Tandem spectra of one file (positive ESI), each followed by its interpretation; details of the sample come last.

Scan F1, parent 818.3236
{"peakList": [[337.1064,100,"C20H17O5+"],[355.1169,44,"C20H19O6+"],[325.1068,29,"C19H17O5+"],[305.0798,22,"C19H13O4+"],[517.1705,15,"C26H29O11+"],[201.0552,15,"C12H9O3+"],[137.0596,8,"C8H9O2+"],[337.2501,6],[337.2888,5,"C25H37+"],[319.0963,5,"C20H15O4+"],[469.1474,5,"C25H25O9+"],[745.8111,4],[499.1591,4],[392.7391,3],[351.7284,3],[561.7430,3],[231.0654,3],[291.7323,2]]}
-> C40H52NO17+; most likely C40H48O17 as [M+NH4]+. No structure assigned. Estimated probability 0.71. Retention 333 s.

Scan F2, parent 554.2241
{"peakList": [[260.1276,100,"C15H18NO3+"],[422.1800,45,"C21H28NO8+"],[204.0651,13,"C11H10NO3+"]]}
-> Ion formula probably C26H36NO12+. A better scan would help confirm this. Estimated probability 0.77. Retention 332 s.

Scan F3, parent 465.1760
{"peakList": [[421.1462,100],[121.1014,69,"C9H13+"],[303.0871,41,"C16H15O6+"],[257.1174,33,"C16H17O3+"],[149.0958,32,"C10H13O+"],[119.0852,30,"C9H11+"],[93.0703,27,"C7H9+"],[229.0852,27,"C14H13O3+"],[217.0830,26],[167.1067,20,"C10H15O2+"],[379.1367,18],[207.0650,16,"C11H11O4+"],[216.0755,12],[247.0954,11,"C14H15O4+"],[285.1109,10,"C17H17O4+"],[167.0338,9,"C8H7O4+"],[195.0284,8,"C9H7O5+"],[127.0391,8,"C6H7O3+"]]}
-> Ion formula probably C23H29O10+. A better scan would help confirm this. Estimated probability 0.84. Retention 322 s.

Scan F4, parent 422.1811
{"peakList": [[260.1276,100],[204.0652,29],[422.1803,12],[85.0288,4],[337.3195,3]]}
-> Tentative formulas, best first: C21H28NO8+, score 0.75; C22H32NO3S2+, score 0.10. If right, neutral C21H24O8, [M+NH4]+. If C21H28NO8+: fragments: 260.1276 C15H18NO3+, 204.0652 C11H10NO3+. Precursor loses C6H10O5 to 260.1276. Retention 352 s.

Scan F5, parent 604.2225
{"peakList": [[134.0599,100],[544.1646,16,"C23H30NO14+ loss of C3H8O"],[296.1127,11,"C14H18NO6+"],[152.0703,7,"C8H10NO2+"],[278.1016,2]]}
-> Ion formula probably C26H38NO15+. A better scan would help confirm this. Estimated probability 0.83. Retention 337 s.

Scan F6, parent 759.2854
{"peakList": [[315.0856,100,"C17H15O6+"],[121.1013,86,"C9H13+"],[177.0542,83,"C10H9O3+"],[339.0854,62,"C19H15O6+"],[381.0958,52,"C21H17O7+"],[263.0540,46,"C13H11O6+"],[93.0702,45,"C7H9+"],[195.0280,42,"C9H7O5+"],[425.1217,40,"C23H21O8+"],[149.0959,39,"C10H13O+"],[369.0968,33,"C20H17O7+"],[413.1229,29,"C22H21O8+"],[357.0963,29,"C19H17O7+"],[345.0966,26,"C18H17O7+"],[431.1316,24,"C22H23O9+"],[219.0282,24,"C11H7O5+"],[327.0868,23,"C18H15O6+"],[275.0551,21,"C14H11O6+"]]}
-> Ion formula probably C38H47O16+. Estimated probability 0.78. Retention 310 s.

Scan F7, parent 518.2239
{"peakList": [[134.0599,100],[296.1123,14,"C14H18NO6+"],[152.0704,10,"C8H10NO2+"],[458.1644,8,"C20H28NO11+ loss of C3H8O"]]}
-> Ion formula probably C23H36NO12+. A better scan would help confirm this. Estimated probability 0.67. Retention 316 s.

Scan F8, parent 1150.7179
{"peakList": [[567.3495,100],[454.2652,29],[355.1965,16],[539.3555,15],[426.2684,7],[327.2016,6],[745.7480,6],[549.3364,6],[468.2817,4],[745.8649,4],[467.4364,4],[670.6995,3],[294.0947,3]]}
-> Ion formula C54H96N13O14+; adduct and structure open. Another ion of the same compound would help confirm this. Some main peaks are unassigned, so the spectrum may be mixed. Retention 337 s.

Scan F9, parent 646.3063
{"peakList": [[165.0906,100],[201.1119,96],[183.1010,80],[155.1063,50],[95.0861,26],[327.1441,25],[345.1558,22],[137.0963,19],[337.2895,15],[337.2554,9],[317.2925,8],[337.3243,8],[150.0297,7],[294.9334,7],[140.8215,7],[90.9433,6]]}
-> By mass alone: 155.1063 C9H15O2+, 150.0297 C6H4N3O2+, 137.0963 C9H13O+. Retention 335 s.

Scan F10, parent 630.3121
{"peakList": [[121.1012,100,"C9H13+"],[167.1064,56,"C10H15O2+"],[149.0958,50,"C10H13O+"],[311.1483,46,"C16H23O6+"],[93.0702,29,"C7H9+"],[293.1376,23,"C16H21O5+"],[119.0855,17,"C9H11+"],[107.0856,15,"C8H11+"],[127.0389,7,"C6H7O3+"],[69.0340,6,"C4H5O+"],[139.1113,6,"C9H15O+"],[97.0288,6,"C5H5O2+"],[145.0493,5,"C6H9O4+"],[75.0445,5,"C3H7O2+"],[79.0546,4,"C6H7+"],[109.0286,4],[85.0288,3],[283.1527,3]]}
-> C30H48NO13+; most likely C30H44O13 as [M+NH4]+. No structure assigned. A better scan would help confirm this. Estimated probability 0.78. Retention 330 s.

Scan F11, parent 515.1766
{"peakList": [[207.0649,100,"C11H11O4+"],[85.0288,52,"C4H5O2+"],[71.0497,45,"C4H7O+"],[129.0547,16,"C6H9O3+"],[175.0387,11,"C10H7O3+"],[351.1059,8,"C17H19O8+"],[353.1007,6,"C20H17O6+"],[369.1172,4],[57.0342,4],[87.0446,4],[485.9668,3],[262.8925,3],[176.0772,3],[391.8443,3],[318.8398,3],[361.1881,3],[415.3579,3],[234.1125,3]]}
-> Ion formula probably C23H31O13+. Estimated probability 0.52. Retention 346 s.

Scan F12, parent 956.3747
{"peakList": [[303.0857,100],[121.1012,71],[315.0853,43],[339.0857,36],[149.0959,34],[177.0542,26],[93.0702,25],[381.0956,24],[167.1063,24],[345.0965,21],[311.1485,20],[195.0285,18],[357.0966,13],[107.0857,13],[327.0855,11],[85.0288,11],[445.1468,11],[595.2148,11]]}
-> By mass alone: 149.0959 C10H13O+, 121.1012 C9H13+, 107.0857 C8H11+, 93.0702 C7H9+, 85.0288 C4H5O2+. Retention 313 s.

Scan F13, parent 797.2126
{"peakList": [[347.0757,100,"C17H15O8+"],[127.0389,41,"C6H7O3+"],[145.0491,19,"C6H9O4+"],[103.0391,17,"C4H7O3+"],[97.0284,15,"C5H5O2+"],[85.0287,14,"C4H5O2+"],[207.0655,12,"C11H11O4+"],[271.0789,8],[712.8326,8],[758.8610,7],[237.2218,7,"C16H29O+"],[109.0290,6,"C6H5O2+"],[238.7789,6],[121.1540,6],[67.0612,5]]}
-> C35H41O21+; most likely C35H40O21 as [M+H]+. No structure assigned. Estimated probability 0.85. Retention 318 s.

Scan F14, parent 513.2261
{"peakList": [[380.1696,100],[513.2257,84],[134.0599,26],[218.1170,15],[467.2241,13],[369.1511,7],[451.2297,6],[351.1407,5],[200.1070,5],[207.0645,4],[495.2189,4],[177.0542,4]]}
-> Tentative formulas, best first: C24H37N2O8S+, score 0.55. If right, neutral C24H36N2O8S, [M+H]+. If C24H37N2O8S+: peaks explained: 380.1696 C19H26NO7+, 369.1511 C22H25O3S+, 351.1407 C22H23O2S+, 218.1170 C13H16NO2+, 200.1070 C13H14NO+, 134.0599 C8H8NO+. Retention 321 s.

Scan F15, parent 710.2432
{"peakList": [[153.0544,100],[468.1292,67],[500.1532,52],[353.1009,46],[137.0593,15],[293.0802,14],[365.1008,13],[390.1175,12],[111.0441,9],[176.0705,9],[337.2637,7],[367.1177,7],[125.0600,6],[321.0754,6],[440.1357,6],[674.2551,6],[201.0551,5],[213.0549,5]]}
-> Tentative formulas, best first: C36H40NO14+, score 0.60. If C36H40NO14+: fragments: 500.1532 C25H26NO10+, 468.1292 C24H22NO9+, 390.1175 C19H20NO8+, 367.1177 C21H19O6+, 365.1008 C21H17O6+, 353.1009 C20H17O6+, 321.0754 C19H13O5+, 293.0802 C18H13O4+, 213.0549 C13H9O3+, 201.0551 C12H9O3+, 176.0705 C10H10NO2+, 153.0544 C8H9O3+, 137.0593 C8H9O2+, 125.0600 C7H9O2+, 111.0441 C6H7O2+. Retention 314 s.

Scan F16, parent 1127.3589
{"peakList": [[337.1062,100,"C20H17O5+"],[325.1064,47,"C19H17O5+"],[355.1173,25,"C20H19O6+"],[305.0811,23,"C19H13O4+"],[201.0551,22,"C12H9O3+"],[137.0597,19,"C8H9O2+"],[303.0856,9,"C16H15O6+"],[195.0292,9,"C9H7O5+"],[307.0958,8,"C19H15O4+"],[469.1488,7,"C25H25O9+"],[177.0541,7,"C10H9O3+"],[448.1783,7],[517.1718,5,"C17H34NaO16+"]]}
-> C52H64NaO26+; most likely C26H32O13 as [2M+Na]+. No structure assigned. Another ion of the same compound would help confirm this. Estimated probability 0.83. Retention 315 s.

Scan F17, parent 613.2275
{"peakList": [[315.0856,100,"C17H15O6+"],[339.0858,49,"C19H15O6+"],[177.0541,45,"C10H9O3+"],[121.1011,45,"C9H13+"],[303.0858,30,"C16H15O6+"],[195.0285,25,"C9H7O5+"],[357.0964,24,"C19H17O7+"],[93.0702,22,"C7H9+"],[381.0948,18],[149.0958,17,"C10H13O+"],[445.1478,17,"C23H25O9+"],[165.0179,16,"C8H5O4+"],[183.0286,14,"C8H7O5+"],[207.0286,13,"C10H7O5+"],[261.0392,13,"C13H9O6+"],[327.0855,12,"C18H15O6+"],[427.1375,12,"C23H23O8+"],[301.1062,12,"C17H17O5+"]]}
-> C32H37O12+; most likely C32H36O12 as [M+H]+. No structure assigned. Estimated probability 0.85. Retention 310 s.

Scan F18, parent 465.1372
{"peakList": [[465.1351,100,"precursor"],[421.1460,63,"C19H26NaO9+ loss of CO2"],[303.0858,21,"C16H15O6+"],[217.0839,21,"C11H14NaO3+"],[149.0954,19,"C10H13O+"],[121.1015,17,"C9H13+"],[379.1351,14,"C17H24NaO8+ loss of C3H2O3"],[167.1067,9,"C10H15O2+"],[257.1167,8,"C16H17O3+"],[337.2601,7],[93.0700,7,"C7H9+"],[271.0425,6,"C9H12NaO8+"],[119.0852,6,"C9H11+"],[216.0743,6],[82.8733,5],[137.0593,5,"C8H9O2+"],[227.0515,4,"C8H12NaO6+"],[191.0980,4]]}
-> C20H26NaO11+; most likely C20H26O11 as [M+Na]+. No structure assigned. A better scan would help confirm this. Estimated probability 0.87. Retention 323 s.
Ranked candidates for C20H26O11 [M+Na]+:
  CC=Cc1cc(OC)c(OC2OC(COC(=O)CC(=O)O)C(O)C(O)C2O)c(OC)c1 (in silico), p=14%
  not listed, p=86%

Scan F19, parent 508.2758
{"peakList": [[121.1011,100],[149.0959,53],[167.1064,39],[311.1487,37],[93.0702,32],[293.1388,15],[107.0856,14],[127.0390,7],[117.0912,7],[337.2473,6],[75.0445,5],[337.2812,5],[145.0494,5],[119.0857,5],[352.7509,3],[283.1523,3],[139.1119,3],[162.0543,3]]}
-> By mass alone: 149.0959 C10H13O+, 127.0390 C6H7O3+, 121.1011 C9H13+, 117.0912 C6H13O2+, 107.0856 C8H11+, 93.0702 C7H9+, 75.0445 C3H7O2+. Retention 321 s.

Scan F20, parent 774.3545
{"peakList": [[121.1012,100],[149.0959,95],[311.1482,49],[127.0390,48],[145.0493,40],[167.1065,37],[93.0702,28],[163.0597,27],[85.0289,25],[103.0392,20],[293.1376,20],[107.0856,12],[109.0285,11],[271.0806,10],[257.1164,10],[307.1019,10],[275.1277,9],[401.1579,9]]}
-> By mass alone: 149.0959 C10H13O+, 145.0493 C6H9O4+, 127.0390 C6H7O3+, 121.1012 C9H13+, 109.0285 C6H5O2+, 107.0856 C8H11+, 103.0392 C4H7O3+, 93.0702 C7H9+. Retention 343 s.

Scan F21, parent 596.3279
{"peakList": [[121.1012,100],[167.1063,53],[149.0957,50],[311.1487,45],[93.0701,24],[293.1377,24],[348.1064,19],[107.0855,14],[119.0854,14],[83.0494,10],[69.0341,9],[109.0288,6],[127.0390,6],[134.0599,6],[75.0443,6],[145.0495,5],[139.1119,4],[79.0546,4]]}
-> Tentative formulas, best first: C27H50NO13+, score 0.76. If right, neutral C27H46O13, [M+NH4]+. If C27H50NO13+: main product ions: 311.1487 C16H23O6+, 293.1377 C16H21O5+, 167.1063 C10H15O2+, 149.0957 C10H13O+, 145.0495 C6H9O4+, 139.1119 C9H15O+, 127.0390 C6H7O3+, 121.1012 C9H13+, 119.0854 C9H11+, 109.0288 C6H5O2+, 107.0855 C8H11+, 93.0701 C7H9+, 83.0494 C5H7O+, 79.0546 C6H7+, 75.0443 C3H7O2+, 69.0341 C4H5O+. Retention 326 s.

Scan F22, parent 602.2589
{"peakList": [[177.0544,100,"C10H9O3+"],[292.1161,13],[121.1012,13,"C9H13+"],[149.0957,12,"C10H13O+"],[93.0702,4,"C7H9+"],[337.2839,4],[337.2503,4],[107.0859,3],[293.1352,3],[440.8974,2],[464.9215,2]]}
-> Ion formula probably C31H40NO11+. Estimated probability 0.78. Retention 324 s.

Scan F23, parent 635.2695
{"peakList": [[121.1012,100,"C9H13+"],[289.1071,75,"C16H17O5+"],[247.0962,73,"C14H15O4+"],[301.1072,71,"C17H17O5+"],[93.0703,46,"C7H9+"],[149.0964,44,"C10H13O+"],[217.0489,43,"C12H9O4+"],[205.0495,22,"C11H9O4+"],[355.1171,20,"C20H19O6+"],[313.1066,17,"C18H17O5+"],[107.0860,17,"C8H11+"],[167.1060,16,"C10H15O2+"],[271.0969,16,"C16H15O4+"],[293.1379,15,"C16H21O5+"],[437.1925,14],[319.1177,12,"C17H19O6+"],[331.1154,12],[343.1158,11]]}
-> Ion formula probably C32H43O13+. Estimated probability 0.61. Retention 335 s.

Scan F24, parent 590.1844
{"peakList": [[546.1935,100,"C25H33NNaO11+ loss of CO2"],[590.1833,71,"precursor"],[504.1833,29,"C23H31NNaO10+ loss of C3H2O3"],[326.1357,14,"C17H21NNaO4+"],[342.1307,13,"C17H21NNaO5+"],[324.1201,9,"C17H19NNaO4+"],[302.1381,9,"C17H20NO4+"],[310.1045,5,"C16H17NNaO4+"],[531.1707,3],[292.0937,2]]}
-> Ion formula probably C26H33NNaO13+. Another ion of the same compound would help confirm this. Estimated probability 0.82. Retention 324 s.

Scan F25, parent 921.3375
{"peakList": [[315.0854,100,"C17H15O6+"],[339.0857,85,"C19H15O6+"],[177.0544,58,"C10H9O3+"],[381.0956,49,"C21H17O7+"],[121.1011,44,"C9H13+"],[303.0853,38,"C16H15O6+"],[357.0964,25,"C19H17O7+"],[149.0962,24,"C10H13O+"],[327.0854,23,"C18H15O6+"],[369.0960,22,"C20H17O7+"],[445.1504,20,"C23H25O9+"],[93.0702,19,"C7H9+"],[195.0285,19,"C9H7O5+"],[423.1070,16,"C23H19O8+"],[345.0959,16,"C18H17O7+"],[85.0289,16,"C4H5O2+"],[425.1177,13,"C30H17O3+"],[261.0390,12,"C13H9O6+"]]}
-> Ion formula probably C44H57O21+. Another ion of the same compound would help confirm this. Estimated probability 0.63. Retention 313 s.

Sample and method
Sample origin: Citrus hystrix
Mass spectrometer: Orbitrap Fusion
Study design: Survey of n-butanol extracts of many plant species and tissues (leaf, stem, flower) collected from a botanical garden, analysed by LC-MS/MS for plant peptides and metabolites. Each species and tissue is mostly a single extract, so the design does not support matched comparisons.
Setting: botanical garden, adult live plants
Material: stem
Study: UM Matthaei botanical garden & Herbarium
